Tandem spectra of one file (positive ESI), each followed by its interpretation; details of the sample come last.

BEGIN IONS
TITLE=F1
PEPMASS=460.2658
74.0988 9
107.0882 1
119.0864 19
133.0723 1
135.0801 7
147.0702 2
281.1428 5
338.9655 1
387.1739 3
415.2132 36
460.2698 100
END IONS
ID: Best ion formula, uncertain: C26H38NO6+. Estimated probability 0.59. Eluted at 34 s.
Peak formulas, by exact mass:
m/z 119.0864 C9H11+
m/z 135.0801 C9H11O+
m/z 281.1428 C18H19NO2+•
m/z 415.2132 C24H31O6+ (loss of C2H7N)
m/z 460.2698 precursor

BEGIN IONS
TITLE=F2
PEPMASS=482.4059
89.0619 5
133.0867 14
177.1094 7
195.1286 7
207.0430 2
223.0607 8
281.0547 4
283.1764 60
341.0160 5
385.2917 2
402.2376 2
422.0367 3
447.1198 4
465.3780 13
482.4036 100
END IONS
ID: Ion C25H56NO7+, likely [M+NH4]+ of C25H52O7; structure open. Estimated probability 0.90. Eluted at 66 s.
Possible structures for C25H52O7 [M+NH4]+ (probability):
CCCCCCCCCCCCCOCCOCCOCCOCCOCCOCCO (22%)
CCCCCCCCCCCC(C)OCCOCCOCCOCCOCCOCCO (in silico) (10%)
not listed (68%)
Peak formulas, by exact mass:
m/z 283.1764 C12H27O7+
m/z 465.3780 C25H53O7+ (loss of NH3)
m/z 482.4036 precursor

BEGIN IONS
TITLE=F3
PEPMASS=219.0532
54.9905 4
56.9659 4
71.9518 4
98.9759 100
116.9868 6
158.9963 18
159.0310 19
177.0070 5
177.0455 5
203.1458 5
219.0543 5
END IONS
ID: Reads as metal adduct ion. Estimated probability 0.60. Eluted at 86 s.

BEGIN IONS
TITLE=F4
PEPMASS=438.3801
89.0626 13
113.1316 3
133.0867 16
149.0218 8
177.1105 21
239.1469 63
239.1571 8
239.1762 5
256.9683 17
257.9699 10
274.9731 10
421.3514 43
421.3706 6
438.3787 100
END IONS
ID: Best ion formula, uncertain: C23H52NO6+. This spectrum alone may not be enough to confirm it. Eluted at 81 s.

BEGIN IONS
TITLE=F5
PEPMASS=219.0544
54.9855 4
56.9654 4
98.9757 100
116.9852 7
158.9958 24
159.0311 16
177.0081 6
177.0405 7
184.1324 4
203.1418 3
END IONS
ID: Reads as metal adduct ion. Estimated probability 0.60. Eluted at 140 s.

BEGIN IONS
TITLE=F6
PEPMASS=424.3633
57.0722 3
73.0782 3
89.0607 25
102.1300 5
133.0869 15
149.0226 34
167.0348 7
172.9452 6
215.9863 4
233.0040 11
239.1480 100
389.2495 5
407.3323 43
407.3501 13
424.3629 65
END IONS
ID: Tentatively Laureth-5, CCCCCCCCCCCCOCCOCCOCCOCCOCCO or a related isomer (C22H46O6, [M+NH4]+). This scan alone may not settle the call. Estimated probability 0.66. Eluted at 76 s.
Possible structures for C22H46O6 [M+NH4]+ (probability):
Laureth-5, CCCCCCCCCCCCOCCOCCOCCOCCOCCO (66%)
not listed (34%)
Peak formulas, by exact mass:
m/z 239.1480 C10H23O6+
m/z 424.3629 precursor

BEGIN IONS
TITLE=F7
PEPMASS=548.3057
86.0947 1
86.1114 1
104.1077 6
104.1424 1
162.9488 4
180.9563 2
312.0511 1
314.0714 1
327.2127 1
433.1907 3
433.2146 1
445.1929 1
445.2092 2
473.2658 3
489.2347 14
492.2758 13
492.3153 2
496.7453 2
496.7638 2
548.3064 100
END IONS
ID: Losses from the precursor: C3H9N to 489.2347. Fragments with one fitting formula: 104.1077 C5H14NO+. Often a marker: 104.1077 (choline); isomers are possible. Eluted at 119 s.

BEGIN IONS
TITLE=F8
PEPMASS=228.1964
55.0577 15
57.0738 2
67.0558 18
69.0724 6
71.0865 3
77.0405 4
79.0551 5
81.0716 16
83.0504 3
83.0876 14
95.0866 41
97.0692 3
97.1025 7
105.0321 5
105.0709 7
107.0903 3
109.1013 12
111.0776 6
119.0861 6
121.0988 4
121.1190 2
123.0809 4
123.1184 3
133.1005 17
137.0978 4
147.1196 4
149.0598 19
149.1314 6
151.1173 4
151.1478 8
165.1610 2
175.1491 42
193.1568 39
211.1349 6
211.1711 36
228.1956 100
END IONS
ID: Losses from the precursor: NH3 to 211.1711. Fragments with one fitting formula: 151.1478 C11H19+, 109.1013 C8H13+, 71.0865 C5H11+. Eluted at 137 s.

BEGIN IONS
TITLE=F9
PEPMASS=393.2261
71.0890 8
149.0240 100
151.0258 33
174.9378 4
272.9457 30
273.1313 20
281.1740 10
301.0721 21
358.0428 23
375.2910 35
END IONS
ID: Best ion formula, uncertain: C22H33O6+. This scan alone may not settle the call. Eluted at 81 s.

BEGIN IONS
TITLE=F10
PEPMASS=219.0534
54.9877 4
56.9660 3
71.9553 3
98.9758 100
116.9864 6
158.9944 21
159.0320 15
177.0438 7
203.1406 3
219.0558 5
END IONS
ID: Reads as metal adduct ion. Estimated probability 0.60. Eluted at 64 s.

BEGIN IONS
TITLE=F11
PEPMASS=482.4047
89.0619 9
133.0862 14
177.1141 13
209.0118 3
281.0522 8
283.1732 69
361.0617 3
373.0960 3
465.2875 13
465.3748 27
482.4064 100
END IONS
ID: Best ion formula, uncertain: C25H56NO7+. This spectrum alone may not be enough to confirm it. Eluted at 109 s.

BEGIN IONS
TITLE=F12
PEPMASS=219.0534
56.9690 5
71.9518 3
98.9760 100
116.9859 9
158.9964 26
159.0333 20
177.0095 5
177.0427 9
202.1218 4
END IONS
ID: Reads as metal adduct ion. Estimated probability 0.60. Eluted at 75 s.

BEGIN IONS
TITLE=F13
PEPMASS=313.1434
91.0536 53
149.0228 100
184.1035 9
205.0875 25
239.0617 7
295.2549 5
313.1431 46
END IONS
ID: [M+H]+ of C19H20O4; probably Benzyl butyl phthalate, CCCCOC(=O)c1ccccc1C(=O)OCc1ccccc1 or a near isomer. Estimated probability 0.80. Eluted at 75 s.
Possible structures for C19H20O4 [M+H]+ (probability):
Benzyl butyl phthalate, CCCCOC(=O)c1ccccc1C(=O)OCc1ccccc1 (45%)
not listed (55%)
Peak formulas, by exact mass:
m/z 91.0536 C7H7+
m/z 149.0228 C8H5O3+
m/z 313.1431 precursor

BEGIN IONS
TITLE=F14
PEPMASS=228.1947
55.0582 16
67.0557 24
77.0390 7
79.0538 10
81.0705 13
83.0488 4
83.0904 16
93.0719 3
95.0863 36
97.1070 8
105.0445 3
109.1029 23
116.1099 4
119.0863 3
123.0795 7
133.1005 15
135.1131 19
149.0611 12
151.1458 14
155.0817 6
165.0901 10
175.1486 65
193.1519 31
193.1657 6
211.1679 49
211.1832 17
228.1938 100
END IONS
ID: Losses from the precursor: NH3 to 211.1679. Fragments with one fitting formula: 95.0863 C7H11+, 81.0705 C6H9+. Eluted at 98 s.

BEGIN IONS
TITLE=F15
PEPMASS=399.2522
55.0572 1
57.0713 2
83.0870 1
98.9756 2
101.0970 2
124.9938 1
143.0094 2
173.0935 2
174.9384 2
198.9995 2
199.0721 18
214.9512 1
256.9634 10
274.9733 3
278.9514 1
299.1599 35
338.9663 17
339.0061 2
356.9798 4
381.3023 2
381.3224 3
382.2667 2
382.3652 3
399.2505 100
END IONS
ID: Best ion formula, uncertain: C18H40O7P+. This scan alone may not settle the call. Eluted at 68 s.

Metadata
Run type: standard
Method: reversed phase LC-QTOF
Material: lipid standards
Study: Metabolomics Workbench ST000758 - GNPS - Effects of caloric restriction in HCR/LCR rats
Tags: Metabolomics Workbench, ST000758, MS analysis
